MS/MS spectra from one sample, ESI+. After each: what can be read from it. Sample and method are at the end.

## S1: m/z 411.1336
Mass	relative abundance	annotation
105.0571	26	C7H7N+•
106.0647	20	C7H8N+
107.0718	4
108.0445	4	C6H6NO+
118.0647	9	C8H8N+
120.0441	3
120.0816	5	C8H10N+
122.0610	12
124.0868	51	C6H10N3+
125.0904	3
137.0473	7
147.0682	4
148.0746	3
150.0549	4	C8H8NO2+
186.0334	9
196.0964	27	C10H14NO3+
197.1009	4
204.0433	65
205.0451	6
206.0397	3
206.0810	16	C11H12NO3+
207.0860	3
208.0969	16	C11H14NO3+
212.1059	3
222.0755	100	C11H12NO4+
223.0799	12
224.0916	51	C11H14NO4+
225.0951	8
226.1067	4	C11H16NO4+
228.0332	3
240.0866	23	C11H14NO5+
270.0430	3
288.0527	21	C11H14NO6S+
289.0573	3
351.1116	11	C15H19N4O4S+ (loss of C2H4O2)
411.1343	45	C17H23N4O6S+ (precursor)
Annotation: C17H23N4O6S+; most likely C17H22N4O6S as [M+H]+. No structure assigned. tR 2.6 min.
Ranked candidates for C17H22N4O6S [M+H]+: 0.11 Cc1cc(C)nc(NS(=O)(=O)c2ccc(NCC(=O)C(O)C(O)CO)cc2)n1 (in silico); 0.89 other

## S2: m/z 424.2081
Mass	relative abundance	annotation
84.0443	3
86.0964	29	C5H12N+
102.0553	5	C4H8NO2+
123.0434	17	C7H7O2+
131.0021	8
131.1152	3
136.0756	16	C8H10NO+
147.0447	11	C9H7O2+
149.0121	10
153.0545	5	C8H9O3+
165.0539	100	C9H9O3+
166.0582	11
167.0221	7
182.0811	19	C9H12NO3+
195.0650	2
207.0665	6
215.1386	17	C10H19N2O3+
243.1356	3
244.1198	3
247.1078	9	C13H15N2O3+
262.1302	3
293.1128	16	C14H17N2O5+
317.1012	35	C17H17O6+
318.1063	6
393.9685	3
Annotation: Tentatively Ile-Glu-Tyr, CCC(C)C(N)C(=O)NC(CCC(=O)O)C(=O)NC(Cc1ccc(O)cc1)C(=O)O or a related isomer (C20H29N3O7, [M+H]+). Likely class: Polypeptides. tR 2.5 min.
Ranked candidates for C20H29N3O7 [M+H]+: 0.18 Ile-Glu-Tyr, CCC(C)C(N)C(=O)NC(CCC(=O)O)C(=O)NC(Cc1ccc(O)cc1)C(=O)O; 0.06 Leu-Glu-Tyr, CC(C)CC(N)C(=O)NC(CCC(=O)O)C(=O)NC(Cc1ccc(O)cc1)C(=O)O; 0.76 other

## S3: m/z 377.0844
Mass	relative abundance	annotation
70.0640	4
89.0362	3
117.0349	4
123.0452	5
134.0808	4
135.0434	10	C8H7O2+
145.0279	11	C9H5O2+
147.0420	4	C7H8NaO2+
149.0128	8
161.0110	5
163.0390	72	C9H7O3+
164.0436	9
165.0542	33	C9H9O3+
166.0580	4
167.0204	3
179.0301	5
185.0232	6
187.0260	3
197.0405	16
203.0296	4
215.0525	26	C7H12NaO6+
231.0232	3
243.0574	3
249.0230	4	C8H9O9+
273.0273	5
279.1357	4
305.0532	5
317.1029	7
323.0664	6
331.0757	4
359.0768	16
360.0755	5
377.0854	100	C16H18NaO9+ (precursor)
Annotation: Tentatively Chlorogenic Acid, O=C(C=Cc1ccc(O)c(O)c1)OC1CC(O)(C(=O)O)CC(O)C1O (C16H18O9, [M+Na]+). tR 2.1 min.
Ranked candidates for C16H18O9 [M+Na]+: 0.67 Chlorogenic Acid, O=C(C=Cc1ccc(O)c(O)c1)OC1CC(O)(C(=O)O)CC(O)C1O; 0.15 Cryptochlorogenic acid, O=C(C=Cc1ccc(O)c(O)c1)OC1C(O)CC(O)(C(=O)O)CC1O; 0.03 1-Caffeoylquinic acid, O=C(C=Cc1ccc(O)c(O)c1)OC1(C(=O)O)CC(O)C(O)C(O)C1; 0.15 other

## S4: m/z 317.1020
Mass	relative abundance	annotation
72.0808	6
95.0505	3
119.0494	7	C8H7O+
123.0439	34	C7H7O2+
124.0475	4
135.0433	4
141.0544	12	C7H9O3+
147.0439	23	C9H7O2+
149.0627	5
153.0552	3
161.0590	8	C10H9O2+
163.0394	4
165.0543	100	C9H9O3+
166.0577	10
171.1470	5
173.1257	4
179.0692	4
189.0538	3
207.0646	9	C11H11O4+
259.1154	3
277.1304	5
302.1209	3
317.1019	4	C17H17O6+ (precursor)
Annotation: C17H17O6+; most likely C17H16O6 as [M+H]+. No structure assigned. tR 2.0 min.

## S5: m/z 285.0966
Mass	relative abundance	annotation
69.0349	9
79.0545	22	C6H7+
80.0599	2
81.0336	6	C5H5O+
85.0288	87	C4H5O2+
86.0952	2
87.0439	3
91.0387	4
95.0505	2
97.0285	29	C5H5O2+
99.0442	6	C5H7O2+
105.0347	16
109.0287	15	C6H5O2+
115.0387	3
123.0440	100	C7H7O2+
124.0473	8
127.0386	45	C6H7O3+
128.0431	3
129.1011	2
135.0443	2
141.0544	4	C7H9O3+
145.0493	51	C6H9O4+
163.0396	7	C9H7O3+
163.0607	5	C6H11O5+
Annotation: [M+H]+ of C13H16O7; probably Benzoyl-beta-D-glucoside, O=C(OC1OC(CO)C(O)C(O)C1O)c1ccccc1 or a near isomer. Likely class: Organooxygen compounds. tR 2.2 min.
Ranked candidates for C13H16O7 [M+H]+: 0.75 Benzoyl-beta-D-glucoside, O=C(OC1OC(CO)C(O)C(O)C1O)c1ccccc1; 0.25 other

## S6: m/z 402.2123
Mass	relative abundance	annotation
81.0695	3
84.0806	2
99.0453	2
101.0220	2
102.0911	4
123.0434	4
123.1176	16	C9H15+
145.0490	25	C6H9O4+
147.0432	3
149.0096	3
162.0772	6
163.0404	3
165.0541	16	C9H9O3+
191.0225	5
201.1256	2
202.1072	100	C9H16NO4+
203.1102	12
225.1699	3
228.1230	8	C11H18NO4+
284.1770	2
288.2046	3
317.0992	4
402.2149	16	C19H32NO8+ (precursor)
Annotation: C19H32NO8+; most likely C19H31NO8 as [M+H]+. No structure assigned. tR 2.3 min.
Ranked candidates for C19H31NO8 [M+H]+: 0.22 CC1(C)CC(OC(=O)CCC(=O)O)CC(C)(C)N1CCOC(=O)CCC(=O)O (in silico); 0.78 other

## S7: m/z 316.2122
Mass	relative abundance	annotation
81.0700	10	C6H9+
84.0813	9	C5H10N+
102.0910	100	C5H12NO+
103.0944	4
115.0386	13	C5H7O3+
123.0437	5	C7H7O2+
123.1169	32	C9H15+
124.1208	3
128.1066	12	C7H14NO+
133.0633	3
147.0447	3
159.1125	3
165.0546	11	C9H9O3+
184.1695	3
316.2118	17	C16H30NO5+ (precursor)
Annotation: C16H30NO5+; most likely C16H29NO5 as [M+H]+. No structure assigned. Likely class: Fatty Acyls. tR 2.3 min.
Ranked candidates for C16H29NO5 [M+H]+: 0.11 COC(=O)CCC(=O)OCCN1C(C)(C)CC(O)CC1(C)C; 0.03 CC1(C)CC(OC(=O)CCCC(=O)O)CC(C)(C)N1CCO (in silico); 0.03 COC(=O)CCC(=O)OC1CC(C)(C)N(CCO)C(C)(C)C1 (in silico); 0.83 other

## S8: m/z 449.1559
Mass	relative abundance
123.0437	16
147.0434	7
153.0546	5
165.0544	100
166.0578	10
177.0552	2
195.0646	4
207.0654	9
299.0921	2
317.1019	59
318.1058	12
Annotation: Small ions: 153.0546 C8H9O3+, 123.0437 C7H7O2+. Candidate ion formulas, none certain: C21H25N2O9+ 0.48. tR 2.4 min.

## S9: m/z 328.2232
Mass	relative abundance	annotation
70.0656	12	C4H8N+
72.0815	27	C4H10N+
86.0967	57	C5H12N+
87.1001	2
110.0694	3
116.0703	100	C5H10NO2+
117.0726	4
147.0425	5
149.0108	4
154.0870	4
164.9836	4
185.1639	43	C10H21N2O+
186.1678	3
213.1567	5
229.1544	10	C11H21N2O3+ (loss of C5H9NO)
Annotation: Tentatively Leu-Val-Pro, CC(C)CC(N)C(=O)NC(C(=O)N1CCCC1C(=O)O)C(C)C or a related isomer (C16H29N3O4, [M+H]+). Likely class: Carboxylic acids and derivatives. tR 2.5 min.
Ranked candidates for C16H29N3O4 [M+H]+: 0.10 Ile-Val-Pro, CCC(C)C(N)C(=O)NC(C(=O)N1CCCC1C(=O)O)C(C)C; 0.08 Val-Ile-Pro, CCC(C)C(NC(=O)C(N)C(C)C)C(=O)N1CCCC1C(=O)O; 0.06 Leu-Val-Pro, CC(C)CC(N)C(=O)NC(C(=O)N1CCCC1C(=O)O)C(C)C; 0.04 Val-Leu-Pro, CC(C)CC(NC(=O)C(N)C(C)C)C(=O)N1CCCC1C(=O)O; 0.72 other

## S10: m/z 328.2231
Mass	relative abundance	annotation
70.0657	16	C4H8N+
72.0810	24	C4H10N+
86.0968	39	C5H12N+
87.1001	3
116.0706	100	C5H10NO2+
117.0735	7
147.0440	4	C9H7O2+
164.9840	5
185.1640	61	C10H21N2O+
186.1688	7
213.1596	7	C11H21N2O2+
229.1535	14	C11H21N2O3+ (loss of C5H9NO)
230.1584	3
Annotation: Tentatively Leu-Val-Pro, CC(C)CC(N)C(=O)NC(C(=O)N1CCCC1C(=O)O)C(C)C or a related isomer (C16H29N3O4, [M+H]+). Likely class: Carboxylic acids and derivatives. tR 2.5 min.
Ranked candidates for C16H29N3O4 [M+H]+: 0.10 Ile-Val-Pro, CCC(C)C(N)C(=O)NC(C(=O)N1CCCC1C(=O)O)C(C)C; 0.08 Val-Ile-Pro, CCC(C)C(NC(=O)C(N)C(C)C)C(=O)N1CCCC1C(=O)O; 0.06 Leu-Val-Pro, CC(C)CC(N)C(=O)NC(C(=O)N1CCCC1C(=O)O)C(C)C; 0.04 Val-Leu-Pro, CC(C)CC(NC(=O)C(N)C(C)C)C(=O)N1CCCC1C(=O)O; 0.72 other

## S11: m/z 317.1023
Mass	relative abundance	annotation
86.0968	4
119.0493	3
123.0433	42	C7H7O2+
124.0472	5
132.1006	5
141.0541	3
143.0946	3
147.0433	27	C9H7O2+
148.0462	6
149.0138	3
149.0600	3
153.0542	11	C8H9O3+
161.0610	13
164.9841	2
165.0161	2
165.0547	100	C9H9O3+
166.0576	9
172.0944	2
173.1319	6
177.0509	4
179.0699	9	C10H11O3+
187.1443	6
189.0550	3
195.0661	2
207.0660	17	C11H11O4+
317.1039	3	C17H17O6+ (precursor)
Annotation: C17H17O6+; most likely C17H16O6 as [M+H]+. No structure assigned. tR 2.6 min.

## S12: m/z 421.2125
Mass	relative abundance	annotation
86.0971	35	C5H12N+
98.9760	20
102.0554	17	C4H8NO2+
112.9922	17
131.0019	70
133.0655	37	C9H9O+
136.0743	21	C6H8N4+•
144.0630	19
147.0429	16	C7H5N3O+•
149.0118	100
150.0586	30	C5H12NO2S+
152.1076	12	C9H14NO+
158.0803	13	C7H12NO3+
159.0761	18	C6H11N2O3+
159.0890	19
163.0406	17
165.0556	33
167.0225	67
170.0582	13
185.0343	13
188.0721	31
197.1268	29
207.0771	35	C10H11N2O3+
213.1226	16	C10H17N2O3+
215.1393	25	C10H19N2O3+
221.1335	50
239.1425	20	C9H23N2O3S+
285.0896	15
317.0950	19
331.9531	19
353.9539	17
369.0925	13
393.9702	18
Annotation: C17H33N4O6S+; most likely C17H32N4O6S as [M+H]+. No structure assigned. Likely class: Polypeptides. This scan alone may not settle the call. tR 2.3 min.

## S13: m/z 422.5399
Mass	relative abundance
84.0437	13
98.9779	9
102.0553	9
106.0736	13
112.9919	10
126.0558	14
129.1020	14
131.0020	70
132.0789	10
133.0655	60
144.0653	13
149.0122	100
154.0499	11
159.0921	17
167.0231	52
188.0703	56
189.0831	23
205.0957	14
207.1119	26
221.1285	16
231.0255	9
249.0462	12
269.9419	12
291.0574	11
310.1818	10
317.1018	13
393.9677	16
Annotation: Small ions: 154.0499 C7H8NO3+, 144.0653 C6H10NO3+, 129.1020 C6H13N2O+, 102.0553 C4H8NO2+. tR 2.4 min.

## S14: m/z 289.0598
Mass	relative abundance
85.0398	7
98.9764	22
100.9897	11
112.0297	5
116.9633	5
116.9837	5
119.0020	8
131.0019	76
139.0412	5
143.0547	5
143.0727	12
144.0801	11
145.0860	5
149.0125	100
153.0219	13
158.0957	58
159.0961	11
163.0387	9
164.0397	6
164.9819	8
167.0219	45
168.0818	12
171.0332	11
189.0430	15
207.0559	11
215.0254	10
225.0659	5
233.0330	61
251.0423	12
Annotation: Small ions: 85.0398 C3H5N2O+. tR 2.0 min.

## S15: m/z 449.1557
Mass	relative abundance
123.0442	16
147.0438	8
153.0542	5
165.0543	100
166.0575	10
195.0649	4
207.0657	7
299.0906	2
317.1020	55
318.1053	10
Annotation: Candidate ion formulas, none certain: C21H25N2O9+ 0.67. If right, neutral C21H24N2O9, [M+H]+. Under C21H25N2O9+: assigned ions: 317.1020 C17H17O6+, 207.0657 C11H11O4+, 195.0649 C10H11O4+, 165.0543 C9H9O3+, 153.0542 C8H9O3+, 147.0438 C9H7O2+, 123.0442 C7H7O2+. tR 2.4 min.

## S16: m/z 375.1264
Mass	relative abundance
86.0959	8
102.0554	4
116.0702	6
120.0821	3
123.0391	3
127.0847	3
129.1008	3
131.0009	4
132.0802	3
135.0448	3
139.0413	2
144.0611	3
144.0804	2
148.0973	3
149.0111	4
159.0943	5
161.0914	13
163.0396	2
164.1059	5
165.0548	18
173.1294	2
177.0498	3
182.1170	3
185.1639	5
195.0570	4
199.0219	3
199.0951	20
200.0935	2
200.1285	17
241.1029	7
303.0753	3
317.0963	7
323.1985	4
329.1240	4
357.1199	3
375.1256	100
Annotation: Precursor loses C6H8O6 to 199.0951. Small ions: 148.0973 C6H14NO3+, 144.0804 C10H10N+, 132.0802 C9H10N+, 116.0702 C5H10NO2+, 102.0554 C4H8NO2+, 86.0959 C5H12N+. Commonly read as 86.0959 (leucine or isoleucine immonium), though other structures fit. tR 2.6 min.

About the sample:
Sample origin: Malus domestica
MS platform: maXis
Study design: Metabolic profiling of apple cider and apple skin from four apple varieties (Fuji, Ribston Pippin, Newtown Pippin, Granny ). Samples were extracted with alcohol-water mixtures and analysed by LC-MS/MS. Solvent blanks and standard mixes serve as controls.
Strain: Granny
Material: apple cider
Tags: apple cider
